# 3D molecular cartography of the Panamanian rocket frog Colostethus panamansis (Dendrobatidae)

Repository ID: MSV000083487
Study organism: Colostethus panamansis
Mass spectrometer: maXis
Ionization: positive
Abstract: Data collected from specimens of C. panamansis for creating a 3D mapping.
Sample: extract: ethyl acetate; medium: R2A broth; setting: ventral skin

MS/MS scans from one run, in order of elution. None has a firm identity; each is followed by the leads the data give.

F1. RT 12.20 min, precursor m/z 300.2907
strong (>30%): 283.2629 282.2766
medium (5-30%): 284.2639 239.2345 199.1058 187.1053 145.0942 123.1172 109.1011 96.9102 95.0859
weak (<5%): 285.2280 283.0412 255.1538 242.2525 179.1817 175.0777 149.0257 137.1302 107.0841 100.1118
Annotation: [M+H]+ of C18H37NO2; a weak lead is Palmitoylethanolamide, CCCCCCCCCCCCCCCC(=O)NCCO or something close to it. Class: Organonitrogen compounds.
Possible structures for C18H37NO2 [M+H]+ (probability): 0.69 Palmitoylethanolamide, CCCCCCCCCCCCCCCC(=O)NCCO; 0.04 2-aminoethyl hexadecanoate, CCCCCCCCCCCCCCCC(=O)OCCN; 0.27 not listed
Peak formulas, by exact mass: 283.2629: C18H35O2+; 282.2766: C18H36NO+; 239.2345: C16H31O+; 123.1172: C9H15+; 109.1011: C8H13+; 107.0841: C8H11+; 100.1118: C6H14N+; 95.0859: C7H11+

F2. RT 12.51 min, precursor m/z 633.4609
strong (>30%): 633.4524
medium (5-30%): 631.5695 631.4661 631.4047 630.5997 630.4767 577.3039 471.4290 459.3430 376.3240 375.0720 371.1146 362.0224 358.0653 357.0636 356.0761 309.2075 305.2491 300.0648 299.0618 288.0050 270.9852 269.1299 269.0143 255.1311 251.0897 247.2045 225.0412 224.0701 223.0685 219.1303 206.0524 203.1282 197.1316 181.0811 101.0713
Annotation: Tentative composition C32H66NaO10+. Another ion of the same compound would help confirm this.

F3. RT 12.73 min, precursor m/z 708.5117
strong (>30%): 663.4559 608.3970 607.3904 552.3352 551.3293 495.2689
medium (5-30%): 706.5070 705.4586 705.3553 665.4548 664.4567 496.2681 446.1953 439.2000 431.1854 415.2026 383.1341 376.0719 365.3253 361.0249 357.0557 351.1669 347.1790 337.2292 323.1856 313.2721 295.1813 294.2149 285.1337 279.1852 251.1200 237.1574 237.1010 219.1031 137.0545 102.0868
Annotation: Mass differences fit C2H7N to 663.4559. Ranked ion formulas (unconfirmed): C37H75NO9P+ 0.11. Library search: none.
